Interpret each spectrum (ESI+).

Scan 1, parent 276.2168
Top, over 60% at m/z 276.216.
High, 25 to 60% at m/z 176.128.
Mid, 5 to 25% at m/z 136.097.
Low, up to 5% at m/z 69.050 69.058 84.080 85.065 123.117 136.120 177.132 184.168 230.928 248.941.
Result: Ion C14H30NO4+, likely [M+H]+ of C14H29NO4; structure open. RT 178 s.
Structure candidates for C14H29NO4 [M+H]+, most likely first: CC1(C)CC(O)CC(C)(C)N1CCOCC(O)CO (in silico): 0.19 | other: 0.81
Fragment ions: 85.065 C5H9O+ | 136.097 C5H14NO3+ | 176.128 C8H18NO3+ | 276.216 C14H30NO4+ (precursor)

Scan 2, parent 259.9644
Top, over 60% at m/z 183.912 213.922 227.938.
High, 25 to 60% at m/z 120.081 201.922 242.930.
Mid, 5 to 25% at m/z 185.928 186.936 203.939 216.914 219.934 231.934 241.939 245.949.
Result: Likely inorganic or metal-containing ion. RT 179 s.

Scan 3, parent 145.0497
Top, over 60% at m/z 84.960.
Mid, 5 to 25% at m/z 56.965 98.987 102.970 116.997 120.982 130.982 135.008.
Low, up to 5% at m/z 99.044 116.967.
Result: Ion formula probably C6H9O4+. Some main peaks are unassigned, so the spectrum may be mixed. RT 181 s.

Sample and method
Organism listed for the study: Mus musculus
Acquired on: Q Exactive HF
Dataset: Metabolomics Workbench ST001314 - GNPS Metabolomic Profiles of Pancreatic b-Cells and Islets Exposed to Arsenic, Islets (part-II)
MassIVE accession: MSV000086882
